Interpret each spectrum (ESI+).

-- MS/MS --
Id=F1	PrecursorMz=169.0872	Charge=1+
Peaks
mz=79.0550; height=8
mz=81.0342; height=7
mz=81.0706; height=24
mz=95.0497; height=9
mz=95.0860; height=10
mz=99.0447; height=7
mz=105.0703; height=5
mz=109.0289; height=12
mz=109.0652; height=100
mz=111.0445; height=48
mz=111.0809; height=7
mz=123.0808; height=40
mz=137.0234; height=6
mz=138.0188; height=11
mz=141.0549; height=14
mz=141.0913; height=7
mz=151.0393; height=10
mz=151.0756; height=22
Fragments with one fitting formula: 123.0808 C8H11O+, 111.0809 C7H11O+, 111.0445 C6H7O2+, 109.0652 C7H9O+, 109.0289 C6H5O2+, 105.0703 C8H9+, 99.0447 C5H7O2+, 95.0860 C7H11+, 95.0497 C6H7O+, 81.0706 C6H9+, 81.0342 C5H5O+, 79.0550 C6H7+. RT 175 s.

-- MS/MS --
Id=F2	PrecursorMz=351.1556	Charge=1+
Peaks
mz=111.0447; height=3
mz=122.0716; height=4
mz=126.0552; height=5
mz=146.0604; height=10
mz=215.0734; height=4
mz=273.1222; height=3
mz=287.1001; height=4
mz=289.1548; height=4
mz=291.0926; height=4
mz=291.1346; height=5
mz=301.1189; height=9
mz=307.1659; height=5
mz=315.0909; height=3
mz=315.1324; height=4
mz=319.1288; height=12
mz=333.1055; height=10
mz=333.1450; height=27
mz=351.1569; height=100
Likely calcium adduct ion: CaC14H28N2O4Na+. (p = 0.51). RT 165 s.

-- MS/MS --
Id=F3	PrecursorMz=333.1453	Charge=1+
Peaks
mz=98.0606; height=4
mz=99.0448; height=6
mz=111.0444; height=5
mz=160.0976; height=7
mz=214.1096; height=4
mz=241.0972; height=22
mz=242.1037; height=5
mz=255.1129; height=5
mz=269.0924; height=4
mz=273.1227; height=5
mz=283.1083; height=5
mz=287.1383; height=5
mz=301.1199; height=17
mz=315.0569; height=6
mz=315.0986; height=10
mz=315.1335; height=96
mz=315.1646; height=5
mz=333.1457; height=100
Likely formula C17H20N2O5 ([M+H]+, ion C17H21N2O5+). RT 161 s.

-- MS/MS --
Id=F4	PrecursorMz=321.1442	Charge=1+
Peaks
mz=147.0441; height=8; ion=C9H7O2+
mz=152.0709; height=5; ion=C8H10NO2+
mz=157.0767; height=5; ion=C10H9N2+
mz=164.0707; height=11; ion=C9H10NO2+
mz=204.1025; height=5; ion=C12H14NO2+
mz=243.1129; height=13; ion=C14H15N2O2+ (C2H6O3 lost)
mz=259.1460; height=7; ion=C15H19N2O2+ (CH2O3 lost)
mz=261.1240; height=9; ion=C14H17N2O3+ (C2H4O2 lost)
mz=271.1078; height=6; ion=C15H15N2O3+ (CH6O2 lost)
mz=275.1028; height=15; ion=C14H15N2O4+ (C2H6O lost)
mz=275.1379; height=6
mz=277.1555; height=8; ion=C15H21N2O3+ (CO2 lost)
mz=289.1188; height=18; ion=C15H17N2O4+ (CH4O lost)
mz=303.0531; height=5
mz=303.0966; height=16
mz=303.1347; height=44; ion=C16H19N2O4+ (H2O lost)
mz=303.1699; height=5
mz=321.1451; height=100; ion=precursor
Tentative composition C16H21N2O5+. A better scan would help confirm this. (p = 0.86). RT 170 s.
Ranked candidates for C16H20N2O5 [M+H]+: COCCNC(=O)c1onc(-c2ccc(OC)cc2)c1C(C)O (11%); none of these (89%)

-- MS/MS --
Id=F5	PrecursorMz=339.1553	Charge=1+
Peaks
mz=83.0500; height=5; ion=C5H7O+
mz=130.0871; height=5; ion=C6H12NO2+
mz=134.0824; height=4; ion=C5H12NO3+
mz=146.0603; height=9; ion=C9H8NO+
mz=188.0826; height=5
mz=261.1253; height=5; ion=C14H17N2O3+ (C2H6O3 lost)
mz=275.1015; height=6
mz=279.1358; height=5; ion=C14H19N2O4+ (C2H4O2 lost)
mz=289.1204; height=7; ion=C15H17N2O4+ (CH6O2 lost)
mz=303.0515; height=4
mz=303.1331; height=11
mz=307.0936; height=6
mz=307.1309; height=16; ion=C15H19N2O5+ (CH4O lost)
mz=321.1055; height=12
mz=321.1456; height=33; ion=C16H21N2O5+ (H2O lost)
mz=321.1834; height=6
mz=322.1392; height=22
mz=339.1573; height=100; ion=precursor
Tentative composition C16H23N2O6+. (p = 0.60). RT 163 s.

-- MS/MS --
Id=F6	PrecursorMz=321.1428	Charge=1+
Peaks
mz=83.0499; height=6; ion=C5H7O+
mz=99.0445; height=6; ion=C5H7O2+
mz=121.0653; height=13; ion=C8H9O+
mz=131.0495; height=6; ion=C9H7O+
mz=204.1029; height=8; ion=C12H14NO2+
mz=215.1071; height=6; ion=C14H15O2+
mz=243.0295; height=6
mz=243.1135; height=31; ion=C14H15N2O2+ (C2H6O3 lost)
mz=245.1286; height=13; ion=C14H17N2O2+ (C2H4O3 lost)
mz=261.1252; height=11; ion=C14H17N2O3+ (C2H4O2 lost)
mz=271.1073; height=27
mz=285.1198; height=6
mz=289.1190; height=31; ion=C15H17N2O4+ (CH4O lost)
mz=289.1550; height=11
mz=303.0517; height=8
mz=303.0951; height=11
mz=303.1338; height=96; ion=C16H19N2O4+ (H2O lost)
mz=321.1445; height=100; ion=precursor
Tentative composition C16H21N2O5+. A better scan would help confirm this. (p = 0.85). RT 176 s.

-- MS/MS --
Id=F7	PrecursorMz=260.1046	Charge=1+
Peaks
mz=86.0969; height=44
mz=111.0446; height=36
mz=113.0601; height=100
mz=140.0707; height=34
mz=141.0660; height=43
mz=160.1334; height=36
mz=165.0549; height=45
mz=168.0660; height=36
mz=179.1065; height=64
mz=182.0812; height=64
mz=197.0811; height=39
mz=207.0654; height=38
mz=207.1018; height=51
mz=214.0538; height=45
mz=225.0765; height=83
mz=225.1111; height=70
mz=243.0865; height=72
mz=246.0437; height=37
Fragments with one fitting formula: 141.0660 C6H9N2O2+, 113.0601 C6H9O2+, 111.0446 C6H7O2+, 86.0969 C5H12N+. Often a marker: 86.0969 (leucine or isoleucine immonium); isomers are possible. RT 167 s.

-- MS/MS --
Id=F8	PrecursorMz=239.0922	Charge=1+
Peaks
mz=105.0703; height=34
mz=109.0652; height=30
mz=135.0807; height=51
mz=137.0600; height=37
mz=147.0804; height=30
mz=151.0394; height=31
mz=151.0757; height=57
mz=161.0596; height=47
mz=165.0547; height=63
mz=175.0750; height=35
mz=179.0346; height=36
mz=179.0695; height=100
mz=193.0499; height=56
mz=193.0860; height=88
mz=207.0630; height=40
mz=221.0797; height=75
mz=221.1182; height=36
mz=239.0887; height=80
Fragments with one fitting formula: 109.0652 C7H9O+, 105.0703 C8H9+. RT 174 s.

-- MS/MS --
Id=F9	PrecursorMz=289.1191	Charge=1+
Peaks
mz=229.1345; height=5
mz=257.1285; height=14
mz=271.1078; height=100; ion=C15H15N2O3+ (H2O lost)
mz=289.1184; height=55; ion=precursor
Likely formula C15H16N2O4 ([M+H]+, ion C15H17N2O4+). A better scan would help confirm this. (p = 0.73). RT 171 s.

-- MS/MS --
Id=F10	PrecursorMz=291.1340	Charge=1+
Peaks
mz=85.0289; height=7; ion=C4H5O2+
mz=134.0598; height=6; ion=C8H8NO+
mz=142.0864; height=37; ion=C7H12NO2+
mz=152.0706; height=26; ion=C8H10NO2+
mz=217.0974; height=5; ion=C12H13N2O2+ (C3H6O2 lost)
mz=229.1344; height=8; ion=C14H17N2O+ (CH2O3 lost)
mz=231.1138; height=11; ion=C13H15N2O2+ (C2H4O2 lost)
mz=231.1491; height=8
mz=233.0936; height=8; ion=C12H13N2O3+ (C3H6O lost)
mz=233.1289; height=16; ion=C13H17N2O2+ (C2H2O2 lost)
mz=243.1129; height=8; ion=C14H15N2O2+ (CH4O2 lost)
mz=247.1447; height=15; ion=C14H19N2O2+ (CO2 lost)
mz=261.1233; height=21; ion=C14H17N2O3+ (CH2O lost)
mz=265.1543; height=7
mz=275.0196; height=5
mz=275.0563; height=7
mz=275.1022; height=21
mz=275.1385; height=100
Composition C15H19N2O4+; not identified further. A better scan would help confirm this. (p = 0.92). RT 165 s.

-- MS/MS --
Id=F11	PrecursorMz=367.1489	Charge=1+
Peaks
mz=136.0761; height=19; ion=C8H10NO+
mz=152.0714; height=21; ion=C8H10NO2+
mz=164.0708; height=55; ion=C9H10NO2+
mz=201.1028; height=17; ion=C12H13N2O+
mz=221.1296; height=15; ion=C12H17N2O2+
mz=233.1294; height=55; ion=C13H17N2O2+
mz=289.1160; height=14; ion=C12H19NO7+•
mz=303.1327; height=21; ion=C13H21NO7+•
mz=307.1302; height=17; ion=C15H19N2O5+ (C2H4O2 lost)
mz=317.1129; height=16
mz=331.0872; height=14
mz=331.1270; height=23
mz=335.1232; height=33
mz=335.1609; height=45
mz=349.0949; height=17
mz=349.1385; height=41
mz=349.1780; height=25
mz=367.1484; height=100; ion=precursor
Tentative composition C17H23N2O7+. A better scan would help confirm this. (p = 0.73). RT 170 s.

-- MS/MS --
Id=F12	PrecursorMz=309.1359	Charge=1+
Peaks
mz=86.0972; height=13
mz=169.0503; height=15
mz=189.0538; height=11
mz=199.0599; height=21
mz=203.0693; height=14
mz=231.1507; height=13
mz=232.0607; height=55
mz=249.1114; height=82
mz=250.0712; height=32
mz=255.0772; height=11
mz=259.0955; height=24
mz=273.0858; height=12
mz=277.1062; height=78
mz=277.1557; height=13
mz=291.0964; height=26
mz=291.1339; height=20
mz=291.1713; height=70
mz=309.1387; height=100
Fragments with one fitting formula: 86.0972 C5H12N+. Often a marker: 86.0972 (leucine or isoleucine immonium); isomers are possible. RT 177 s.

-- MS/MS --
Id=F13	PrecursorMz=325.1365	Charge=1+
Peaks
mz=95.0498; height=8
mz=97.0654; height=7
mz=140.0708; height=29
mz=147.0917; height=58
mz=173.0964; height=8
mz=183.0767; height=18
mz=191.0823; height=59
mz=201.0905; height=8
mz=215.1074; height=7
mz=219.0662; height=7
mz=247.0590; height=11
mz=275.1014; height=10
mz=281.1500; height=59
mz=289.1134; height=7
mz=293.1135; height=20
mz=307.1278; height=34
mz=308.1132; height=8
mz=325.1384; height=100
Losses from the precursor: H2O to 307.1278. Fragments with one fitting formula: 147.0917 C9H11N2+, 97.0654 C6H9O+, 95.0498 C6H7O+. RT 173 s.

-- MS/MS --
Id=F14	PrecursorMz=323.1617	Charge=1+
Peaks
mz=122.0604; height=4; ion=C7H8NO+
mz=161.1079; height=5; ion=C10H13N2+
mz=233.1286; height=9; ion=C13H17N2O2+ (C3H6O3 lost)
mz=237.1233; height=5; ion=C12H17N2O3+ (C4H6O2 lost)
mz=245.0917; height=4
mz=245.1285; height=4; ion=C14H17N2O2+ (C2H6O3 lost)
mz=259.1112; height=5
mz=260.1026; height=5
mz=263.1017; height=6
mz=263.1399; height=4; ion=C14H19N2O3+ (C2H4O2 lost)
mz=273.1239; height=13; ion=C15H17N2O3+ (CH6O2 lost)
mz=278.1138; height=10
mz=287.1392; height=10; ion=C16H19N2O3+ (2 H2O lost)
mz=291.0975; height=7
mz=291.1343; height=13; ion=C15H19N2O4+ (CH4O lost)
mz=305.1127; height=16
mz=305.1500; height=35; ion=C16H21N2O4+ (H2O lost)
mz=323.1612; height=100; ion=precursor
Tentative composition C16H23N2O5+. (p = 0.59). RT 166 s.

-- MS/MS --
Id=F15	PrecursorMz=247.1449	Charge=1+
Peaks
mz=83.0498; height=2; ion=C5H7O+
mz=85.0290; height=3; ion=C4H5O2+
mz=109.0653; height=2; ion=C7H9O+
mz=115.0395; height=6
mz=124.0872; height=23
mz=130.0654; height=4; ion=C9H8N+
mz=137.0237; height=3
mz=147.0919; height=4; ion=C9H11N2+
mz=151.0758; height=3; ion=C9H11O2+ (C5H8N2 lost)
mz=158.0604; height=3; ion=C10H8NO+ (C4H11NO lost)
mz=159.0922; height=3; ion=C10H11N2+ (C4H8O2 lost)
mz=169.0500; height=3
mz=186.1156; height=2
mz=201.1033; height=3; ion=C12H13N2O+ (C2H6O lost)
mz=201.1394; height=10; ion=C13H17N2+ (CH2O2 lost)
mz=229.1010; height=5
mz=229.1340; height=42; ion=C14H17N2O+ (H2O lost)
mz=247.1445; height=100; ion=precursor
Tentative composition C14H19N2O2+. A better scan would help confirm this. (p = 0.73). RT 169 s.

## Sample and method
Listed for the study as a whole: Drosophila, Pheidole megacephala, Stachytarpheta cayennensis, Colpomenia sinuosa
Acquired on: Q Exactive
Material: seawater dissolved organic matter
Method: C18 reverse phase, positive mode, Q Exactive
Extract: methanol (100%)
Latitude and longitude as deposited: 21.64 N, 158.06 W
Project: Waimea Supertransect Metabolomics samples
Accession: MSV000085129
